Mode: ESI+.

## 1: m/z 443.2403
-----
50.0462 [2],
111.0222 [2],
119.0605 [2],
186.1954 [2],
249.7325 [2],
385.2906 [5],
391.2148 [3],
403.2469 [10] = C24H35O5+ loss of HNaO,
425.2298 [21] = C24H34NaO5+ loss of H2O,
426.2333 [3],
443.2389 [100] = C24H36NaO6+ precursor
-----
Ion formula C24H36NaO6+; adduct and structure open. This scan alone may not settle the call. Confidence 0.94. Observed at 3.9 min.

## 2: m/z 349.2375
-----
81.0701 [20] = C6H9+,
91.0543 [6] = C7H7+,
93.0700 [8] = C7H9+,
95.0854 [22] = C7H11+,
105.0697 [27] = C8H9+,
105.9691 [6],
107.0856 [31] = C8H11+,
109.1012 [9] = C8H13+,
119.0860 [6] = C9H11+,
121.1013 [11] = C9H13+,
123.0801 [7] = C8H11O+,
131.0851 [10] = C10H11+,
133.1012 [12] = C10H13+,
135.1166 [11] = C10H15+,
145.1011 [14] = C11H13+,
147.1166 [39] = C11H15+,
149.0953 [7] = C10H13O+,
153.0911 [8] = C9H13O2+ loss of C12H20O2,
161.1323 [8] = C12H17+ loss of C9H16O4,
169.1002 [6] = C13H13+ loss of C8H20O4,
171.1163 [9] = C13H15+ loss of C8H18O4,
183.1171 [11] = C14H15+ loss of C7H18O4,
185.1325 [6] = C14H17+ loss of C7H16O4,
253.1944 [8] = C19H25+ loss of C2H8O4,
277.1944 [9] = C21H25+ loss of H8O4,
295.2046 [12] = C21H27O+ loss of 3 H2O,
301.2153 [12] = C20H29O2+ loss of CH4O2,
313.2165 [31] = C21H29O2+ loss of 2 H2O,
319.2273 [23] = C20H31O3+ loss of CH2O,
331.2248 [50],
332.2268 [7],
344.7292 [7],
349.2372 [100] = C21H33O4+ precursor
-----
Ion formula C21H33O4+; adduct and structure open. Confidence 1.00. Observed at 3.8 min.

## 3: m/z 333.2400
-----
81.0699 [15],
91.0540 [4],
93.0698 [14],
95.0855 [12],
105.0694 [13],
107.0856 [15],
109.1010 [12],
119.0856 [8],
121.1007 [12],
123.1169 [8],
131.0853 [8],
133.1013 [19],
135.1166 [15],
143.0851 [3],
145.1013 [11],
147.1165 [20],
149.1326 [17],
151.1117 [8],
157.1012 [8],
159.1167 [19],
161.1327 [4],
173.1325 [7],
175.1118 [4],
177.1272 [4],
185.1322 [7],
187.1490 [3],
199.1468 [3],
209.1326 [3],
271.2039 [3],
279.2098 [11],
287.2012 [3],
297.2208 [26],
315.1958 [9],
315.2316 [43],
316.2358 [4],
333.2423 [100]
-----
Fragments with one fitting formula: 151.1117 C10H15O+, 149.1326 C11H17+, 135.1166 C10H15+, 133.1013 C10H13+, 131.0853 C10H11+, 123.1169 C9H15+, 121.1007 C9H13+, 119.0856 C9H11+, 109.1010 C8H13+, 107.0856 C8H11+, 105.0694 C8H9+, 95.0855 C7H11+, 93.0698 C7H9+, 91.0540 C7H7+, 81.0699 C6H9+. Observed at 4.0 min.

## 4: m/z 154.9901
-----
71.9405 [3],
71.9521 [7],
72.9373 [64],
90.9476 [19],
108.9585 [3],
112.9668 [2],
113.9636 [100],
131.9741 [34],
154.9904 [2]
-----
Likely inorganic or metal-containing ion. Confidence 0.80. Observed at 4.1 min.

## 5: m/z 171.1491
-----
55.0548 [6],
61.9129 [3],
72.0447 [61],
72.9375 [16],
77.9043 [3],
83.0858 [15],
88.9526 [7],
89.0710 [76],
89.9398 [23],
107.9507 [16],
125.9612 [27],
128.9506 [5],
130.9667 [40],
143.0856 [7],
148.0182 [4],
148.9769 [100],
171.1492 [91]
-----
Ion formula probably C9H19N2O+. Observed at 4.1 min.

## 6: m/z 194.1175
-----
58.0656 [20] = C3H8N+ loss of C8H8O2,
71.9405 [3],
71.9522 [19],
93.0698 [2],
107.0489 [3] = C7H7O+ loss of C4H9NO,
111.9684 [8],
112.9665 [7],
112.9784 [9],
129.9794 [2],
130.9891 [8],
133.1015 [3],
135.0440 [71] = C8H7O2+ loss of C3H9N,
135.1165 [2],
136.0473 [2],
164.0921 [2],
194.1174 [100] = C11H16NO2+ precursor
-----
Likely formula C11H16NO2 ([M]+, ion C11H16NO2+). Confidence 0.81. Observed at 3.9 min.
Structure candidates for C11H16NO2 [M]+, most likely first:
  (4-carboxyphenyl)methyl-trimethylazanium, C[N+](C)(C)Cc1ccc(C(=O)O)cc1: 48%
  (3-carboxyphenyl)methyl-trimethylazanium, C[N+](C)(C)Cc1cccc(C(=O)O)c1: 3%
  none of these: 49%

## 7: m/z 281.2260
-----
105.0702 [4] = C8H9+ loss of C13H20,
107.0857 [3] = C8H11+ loss of C13H18,
133.0647 [16],
137.8704 [4],
147.1168 [6] = C11H15+ loss of C10H14,
171.1163 [4] = C13H15+ loss of C8H14,
185.1323 [7] = C14H17+ loss of C7H12,
199.1479 [5] = C15H19+ loss of C6H10,
211.1484 [7] = C16H19+ loss of C5H10,
225.1637 [6] = C17H21+ loss of C4H8,
281.2258 [100] = C21H29+ precursor
-----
Ion formula C21H29+; adduct and structure open. Confidence 0.94. Observed at 4.1 min.
Structure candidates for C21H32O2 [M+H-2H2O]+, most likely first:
  pregnenolone, CC(=O)C1CCC2C3CC=C4CC(O)CCC4(C)C3CCC12C: 11%
  C=CC1(O)CCC2C3CC=C4CC(O)CCC4(C)C3CCC21C: 4%
  none of these: 85%

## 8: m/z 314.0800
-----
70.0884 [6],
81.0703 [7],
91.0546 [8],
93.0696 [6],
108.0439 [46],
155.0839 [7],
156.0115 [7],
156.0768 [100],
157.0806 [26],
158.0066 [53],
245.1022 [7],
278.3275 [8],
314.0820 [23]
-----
Fragments with one fitting formula: 156.0768 C6H10N3O2+, 93.0696 C7H9+, 91.0546 C7H7+, 81.0703 C6H9+. Observed at 3.7 min.

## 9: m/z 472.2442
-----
59.0800 [3],
66.0730 [3],
168.0647 [6] = C8H10NO3+,
180.1016 [100] = C10H14NO2+,
255.1726 [3],
303.1699 [20] = C17H23N2O3+ loss of C8H11NO3,
346.1880 [4],
347.1606 [19] = C18H23N2O5+ loss of C7H11NO
-----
Ion formula probably C25H34N3O6+. Another ion of the same compound would help confirm this. Confidence 0.50. Observed at 3.8 min.

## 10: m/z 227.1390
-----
69.0337 [3],
86.0601 [7] = C4H8NO+ loss of C7H11NO2,
97.0284 [15] = C5H5O2+ loss of C6H14N2O,
114.0550 [7] = C5H8NO2+ loss of C6H11NO,
129.0657 [11] = C5H9N2O2+ loss of C6H10O,
132.0655 [3],
157.0608 [100] = C6H9N2O3+ loss of C5H10,
158.0647 [4],
227.1387 [6] = C11H19N2O3+ precursor
-----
Tentatively pentobarbital, CCCC(C)C1(CC)C(=O)NC(=O)NC1=O (C11H18N2O3, [M+H]+). Confidence 0.56. Observed at 3.9 min.
Structure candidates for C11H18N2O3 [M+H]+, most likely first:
  pentobarbital, CCCC(C)C1(CC)C(=O)NC(=O)NC1=O: 56%
  5-ethyl-5-pentan-3-yl-1,3-diazinane-2,4,6-trione, CCC(CC)C1(CC)C(=O)NC(=O)NC1=O: 6%
  Amobarbital, CCC1(CCC(C)C)C(=O)N=C(O)NC1=O: 6%
  5-ethyl-1-pentan-2-yl-1,3-diazinane-2,4,6-trione, CCCC(C)N1C(=O)NC(=O)C(CC)C1=O: 5%
  none of these: 27%

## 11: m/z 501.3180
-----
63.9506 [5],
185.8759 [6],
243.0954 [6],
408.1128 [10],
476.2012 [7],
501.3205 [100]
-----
Ion formula probably C28H46NaO6+. This scan alone may not settle the call. Observed at 3.9 min.

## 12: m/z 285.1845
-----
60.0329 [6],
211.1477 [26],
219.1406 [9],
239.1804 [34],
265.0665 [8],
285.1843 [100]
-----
Likely formula C19H24O2 ([M+H]+, ion C19H25O2+). Observed at 3.9 min.

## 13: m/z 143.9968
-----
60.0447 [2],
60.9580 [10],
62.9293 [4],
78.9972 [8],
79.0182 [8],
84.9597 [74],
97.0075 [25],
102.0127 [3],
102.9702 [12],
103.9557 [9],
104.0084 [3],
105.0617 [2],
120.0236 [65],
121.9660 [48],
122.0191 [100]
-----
Likely inorganic or metal-containing ion. This scan alone may not settle the call. Confidence 0.78. Observed at 4.1 min.

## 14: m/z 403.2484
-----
64.9779 [5],
109.1017 [5] = C8H13+,
160.9052 [5],
227.1413 [6],
331.2094 [7],
349.2177 [7],
367.2280 [25] = C24H31O3+ loss of 2 H2O,
385.2383 [23] = C24H33O4+ loss of H2O,
403.2462 [100] = C24H35O5+ precursor
-----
Likely Gamabufotalin, CC12CCC(O)CC1CCC1C2C(O)CC2(C)C(c3ccc(=O)oc3)CCC12O or a close isomer (C24H34O5, [M+H]+). Confidence 0.73. Observed at 4.0 min.
Structure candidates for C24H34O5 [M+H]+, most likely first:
  Gamabufotalin, CC12CCC(O)CC1CCC1C2C(O)CC2(C)C(c3ccc(=O)oc3)CCC12O: 25%
  Telocinobufagin, CC12CCC(O)CC1(O)CCC1C2CCC2(C)C(c3ccc(=O)oc3)CCC12O: 21%
  Bufogenin B, CC12CCC(O)CC1CCC1C2CCC2(C)C(c3ccc(=O)oc3)C(O)CC12O: 8%
  Dehydrocholic acid, CC(CCC(=O)O)C1CCC2C3C(=O)CC4CC(=O)CCC4(C)C3CC(=O)C12C: 8%
  12alpha-hydroxybufalin, CC12CCC(O)CC1CCC1C2CC(O)C2(C)C(c3ccc(=O)oc3)CCC12O: 6%
  none of these: 32%

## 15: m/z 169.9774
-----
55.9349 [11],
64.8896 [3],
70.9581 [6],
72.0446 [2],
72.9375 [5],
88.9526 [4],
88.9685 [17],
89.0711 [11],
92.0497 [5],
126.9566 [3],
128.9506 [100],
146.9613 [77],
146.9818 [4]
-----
Likely inorganic or metal-containing ion. Confidence 0.80. Observed at 3.7 min.

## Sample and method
Species: Rattus norvegicus
Acquired on: Q Exactive
Study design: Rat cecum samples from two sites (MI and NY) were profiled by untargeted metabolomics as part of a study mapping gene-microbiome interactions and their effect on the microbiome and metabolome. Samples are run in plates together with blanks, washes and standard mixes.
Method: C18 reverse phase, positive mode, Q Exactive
Setting: site NY
Extract: 50% MeOH
Material: cecum
Data set: CMI - SEED - Cecum Metabolomics
Repository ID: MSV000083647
